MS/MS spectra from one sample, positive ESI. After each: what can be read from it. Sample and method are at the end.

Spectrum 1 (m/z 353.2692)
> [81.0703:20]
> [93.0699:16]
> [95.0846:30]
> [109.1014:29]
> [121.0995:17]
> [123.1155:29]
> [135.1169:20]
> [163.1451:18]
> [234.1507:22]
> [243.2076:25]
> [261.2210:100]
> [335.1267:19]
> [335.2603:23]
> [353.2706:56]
Fragments with one fitting formula: 135.1169 C10H15+, 109.1014 C8H13+, 93.0699 C7H9+, 81.0703 C6H9+. Elutes at 6.2 min.

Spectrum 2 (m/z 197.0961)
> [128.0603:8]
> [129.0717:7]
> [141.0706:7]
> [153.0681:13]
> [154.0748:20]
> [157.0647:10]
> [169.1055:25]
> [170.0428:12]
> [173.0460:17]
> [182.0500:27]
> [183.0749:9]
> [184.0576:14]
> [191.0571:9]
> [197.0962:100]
Ion formula probably C14H13O+. Some main peaks are unassigned, so the spectrum may be mixed. Elutes at 6.2 min.

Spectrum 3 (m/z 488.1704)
> [199.1100:9]
> [227.0695:8] (C14H11O3+)
> [229.0489:11] (C13H9O4+)
> [229.0865:24] (C14H13O3+)
> [244.0610:16] (C13H10NO4+)
> [245.0643:6]
> [259.0961:100] (C15H15O4+)
> [260.0997:14]
> [272.0555:39] (C14H10NO5+)
> [273.0612:17]
> [274.0714:5] (C14H12NO5+)
> [338.1034:8]
> [470.1593:10] (C28H24NO6+ (H2O lost))
> [488.1715:61] (precursor)
Ion formula probably C28H26NO7+. (p = 0.64). Elutes at 5.8 min.

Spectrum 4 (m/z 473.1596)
> [175.0389:50] (C10H7O3+)
> [189.0535:20] (C11H9O3+)
> [191.0345:12]
> [213.0531:9]
> [215.0683:9]
> [229.0876:15]
> [267.1018:10] (C17H15O3+)
> [281.1173:38] (C18H17O3+ (C10H8O4 lost))
> [283.1348:28]
> [347.0560:17] (C20H11O6+ (C8H14O lost))
> [387.0859:100] (C23H15O6+ (C5H10O lost))
> [388.0917:22]
> [455.1496:30] (C28H23O6+ (H2O lost))
> [473.1586:37] (precursor)
Ion C28H25O7+, likely [M+H]+ of C28H24O7; structure open. Class: Coumarins and derivatives. (p = 0.89). Elutes at 5.8 min.

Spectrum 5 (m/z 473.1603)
> [175.0380:13] (C10H7O3+)
> [187.0412:6]
> [189.0549:12] (C11H9O3+)
> [213.0539:8] (C13H9O3+)
> [229.0862:100] (C14H13O3+)
> [230.0901:15]
> [243.1025:51]
> [244.1051:6]
> [245.0810:31] (C14H13O4+)
> [373.1077:8] (C23H17O5+ (C5H8O2 lost))
> [399.0882:22]
> [417.0992:33]
> [418.0977:8]
> [473.1621:35] (precursor)
Ion C28H25O7+, likely [M+H]+ of C28H24O7; structure open. This scan alone may not settle the call. (p = 0.77). Elutes at 6.1 min.

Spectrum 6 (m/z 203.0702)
> [109.1000:2]
> [131.0840:2]
> [133.1009:2]
> [146.9649:2]
> [147.0432:8] (C9H7O2+ (C3H4O lost))
> [147.0804:2] (C10H11O+ (C2O2 lost))
> [160.1231:2]
> [175.0383:34] (C10H7O3+ (C2H4 lost))
> [176.0421:6]
> [180.0797:2]
> [181.0872:2]
> [191.0690:2]
> [192.0412:3]
> [203.0702:100] (precursor)
Ion C12H11O3+, likely [M+H]+ of C12H10O3; structure open. (p = 0.80). Elutes at 5.8 min.

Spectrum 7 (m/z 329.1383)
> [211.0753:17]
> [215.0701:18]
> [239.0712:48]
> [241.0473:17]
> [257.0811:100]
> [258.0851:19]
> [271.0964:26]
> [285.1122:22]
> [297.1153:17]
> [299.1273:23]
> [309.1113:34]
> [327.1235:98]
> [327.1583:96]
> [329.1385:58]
Ion formula C19H21O5+; adduct and structure open. This scan alone may not settle the call. Elutes at 5.7 min.

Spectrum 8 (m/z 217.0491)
> [118.0407:1]
> [146.0368:6] (C9H6O2+•)
> [161.0587:10] (C10H9O2+ (C2O2 lost))
> [173.0588:2] (C11H9O2+ (CO2 lost))
> [174.0308:13] (C10H6O3+•)
> [187.0383:2] (C11H7O3+ (CH2O lost))
> [188.0483:2]
> [189.0556:11]
> [190.0578:3]
> [201.0561:2]
> [202.0251:35] (C11H6O4+•)
> [202.0598:2]
> [203.0299:4]
> [217.0502:100] (precursor)
Tentatively Bergapten, COc1c2ccoc2cc2oc(=O)ccc12 or a related isomer (C12H8O4, [M+H]+). Class: Coumarins and derivatives. This scan alone may not settle the call. (p = 0.69). Elutes at 6.1 min.
Candidates for C12H8O4 [M+H]+, with the chance of each: Bergapten, COc1c2ccoc2cc2oc(=O)ccc12, p=0.41 | methoxsalen, COc1c2occc2cc2ccc(=O)oc12, p=0.05 | 4-methoxyfuro[2,3-f]chromen-7-one, COc1cc2oc(=O)ccc2c2occc12, p=0.05 | none of these, p=0.49

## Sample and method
Species: Citrus sinensis
Acquired on: maXis 4G
Study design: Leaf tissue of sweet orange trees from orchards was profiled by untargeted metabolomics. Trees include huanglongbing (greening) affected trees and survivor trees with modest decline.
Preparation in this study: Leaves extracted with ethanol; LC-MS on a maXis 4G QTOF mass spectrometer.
Run details: material: leaf; extract: ethanol; method: maXis 4G LC-MS
Title: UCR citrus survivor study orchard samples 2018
